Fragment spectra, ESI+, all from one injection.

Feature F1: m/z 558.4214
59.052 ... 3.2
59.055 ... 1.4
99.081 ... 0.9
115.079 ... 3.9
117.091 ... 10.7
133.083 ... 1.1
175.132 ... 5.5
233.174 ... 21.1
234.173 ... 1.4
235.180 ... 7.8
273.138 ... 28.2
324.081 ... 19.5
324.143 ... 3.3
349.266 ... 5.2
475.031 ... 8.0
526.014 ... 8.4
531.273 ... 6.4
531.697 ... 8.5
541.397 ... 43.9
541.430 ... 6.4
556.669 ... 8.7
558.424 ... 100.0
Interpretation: Composition C27H60NO10+; not identified further. This scan alone may not settle the call. RT = 0.6 min

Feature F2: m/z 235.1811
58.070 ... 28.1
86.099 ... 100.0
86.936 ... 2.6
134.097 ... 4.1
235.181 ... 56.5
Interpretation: Composition C14H23N2O+; not identified further. This scan alone may not settle the call. Some main peaks are unassigned, so the spectrum may be mixed. RT = 0.7 min

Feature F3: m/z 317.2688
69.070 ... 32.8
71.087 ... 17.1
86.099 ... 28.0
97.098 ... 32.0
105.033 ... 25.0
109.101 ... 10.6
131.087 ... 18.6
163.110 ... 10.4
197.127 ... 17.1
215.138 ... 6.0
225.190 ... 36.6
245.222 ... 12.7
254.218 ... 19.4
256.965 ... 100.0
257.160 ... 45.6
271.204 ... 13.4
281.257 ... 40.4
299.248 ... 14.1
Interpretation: Ion C18H37O4+, likely [M+H]+ of C18H36O4; structure open. RT = 0.6 min

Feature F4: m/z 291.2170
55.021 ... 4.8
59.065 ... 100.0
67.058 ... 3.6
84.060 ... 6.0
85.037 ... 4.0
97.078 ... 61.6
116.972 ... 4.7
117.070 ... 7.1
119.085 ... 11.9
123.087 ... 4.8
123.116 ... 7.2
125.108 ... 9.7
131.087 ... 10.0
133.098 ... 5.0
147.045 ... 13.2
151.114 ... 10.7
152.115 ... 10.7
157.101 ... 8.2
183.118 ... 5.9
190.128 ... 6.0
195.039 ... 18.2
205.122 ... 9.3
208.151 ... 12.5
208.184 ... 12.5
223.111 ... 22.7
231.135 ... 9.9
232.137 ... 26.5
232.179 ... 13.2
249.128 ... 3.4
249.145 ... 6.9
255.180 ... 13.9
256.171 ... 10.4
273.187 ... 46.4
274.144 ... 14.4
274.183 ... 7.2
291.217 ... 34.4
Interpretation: By mass alone: 131.087 C10H11+, 125.108 C7H13N2+. RT = 0.6 min

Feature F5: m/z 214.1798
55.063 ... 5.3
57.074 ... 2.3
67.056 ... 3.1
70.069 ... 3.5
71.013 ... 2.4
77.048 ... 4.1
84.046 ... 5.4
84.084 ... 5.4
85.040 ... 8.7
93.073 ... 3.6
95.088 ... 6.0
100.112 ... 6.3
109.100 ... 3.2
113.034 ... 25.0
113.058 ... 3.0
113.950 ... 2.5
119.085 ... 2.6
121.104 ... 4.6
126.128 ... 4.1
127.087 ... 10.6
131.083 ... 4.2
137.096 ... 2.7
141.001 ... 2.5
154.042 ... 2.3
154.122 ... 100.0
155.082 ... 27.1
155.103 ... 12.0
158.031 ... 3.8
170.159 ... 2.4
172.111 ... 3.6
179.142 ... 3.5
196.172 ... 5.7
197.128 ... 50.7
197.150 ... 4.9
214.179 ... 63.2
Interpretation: By mass alone: 100.112 C6H14N+. RT = 0.6 min

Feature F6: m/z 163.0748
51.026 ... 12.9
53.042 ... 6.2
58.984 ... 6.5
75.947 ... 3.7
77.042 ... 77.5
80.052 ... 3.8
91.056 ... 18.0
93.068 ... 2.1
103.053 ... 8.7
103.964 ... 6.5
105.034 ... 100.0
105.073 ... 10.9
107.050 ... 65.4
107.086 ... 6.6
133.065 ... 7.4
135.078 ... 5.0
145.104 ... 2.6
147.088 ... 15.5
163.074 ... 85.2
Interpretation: Tentative composition C10H11O2+. Possibly formed in the source. RT = 0.5 min.
Peak assignments: m/z 105.034 C7H5O+ (C3H6O lost); m/z 107.050 C7H7O+ (C3H4O lost); m/z 107.086 C8H11+ (C2O2 lost); m/z 133.065 C9H9O+ (CH2O lost); m/z 163.074 C10H11O2+ precursor

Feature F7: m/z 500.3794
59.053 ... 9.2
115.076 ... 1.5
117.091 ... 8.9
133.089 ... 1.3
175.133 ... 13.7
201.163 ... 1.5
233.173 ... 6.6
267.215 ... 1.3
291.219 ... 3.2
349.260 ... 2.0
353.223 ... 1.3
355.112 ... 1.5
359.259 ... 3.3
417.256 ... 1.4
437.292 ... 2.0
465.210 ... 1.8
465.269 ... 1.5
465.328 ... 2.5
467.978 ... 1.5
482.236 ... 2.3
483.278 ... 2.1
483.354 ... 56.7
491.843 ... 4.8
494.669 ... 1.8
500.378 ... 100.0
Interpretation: Tentative composition C24H54NO9+. This spectrum alone may not be enough to confirm it. RT = 0.6 min.
Structure candidates for C24H50O9 [M+NH4]+, most likely first: PPG (8), CC(O)COC(C)COC(C)COC(C)COC(C)COC(C)COC(C)COC(C)CO 13%; not listed 87%
Peak assignments: m/z 117.091 C6H13O2+; m/z 175.133 C9H19O3+; m/z 483.354 C24H51O9+ (NH3 lost); m/z 500.378 C24H54NO9+ precursor

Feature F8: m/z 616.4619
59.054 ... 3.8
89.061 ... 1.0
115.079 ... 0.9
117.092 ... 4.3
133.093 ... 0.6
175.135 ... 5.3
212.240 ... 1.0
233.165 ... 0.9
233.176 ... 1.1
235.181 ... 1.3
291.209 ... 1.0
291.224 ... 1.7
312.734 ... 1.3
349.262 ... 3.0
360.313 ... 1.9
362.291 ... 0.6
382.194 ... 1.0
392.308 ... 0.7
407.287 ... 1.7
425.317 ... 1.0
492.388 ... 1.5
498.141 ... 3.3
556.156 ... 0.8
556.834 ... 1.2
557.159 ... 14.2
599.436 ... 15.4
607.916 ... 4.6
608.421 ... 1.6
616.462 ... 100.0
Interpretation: Composition C30H66NO11+; not identified further. This scan alone may not settle the call. RT = 0.6 min

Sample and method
Source: Homo sapiens
Sample: material: white subcutaneous adipose tissue; method: QTOF positive mode
Study: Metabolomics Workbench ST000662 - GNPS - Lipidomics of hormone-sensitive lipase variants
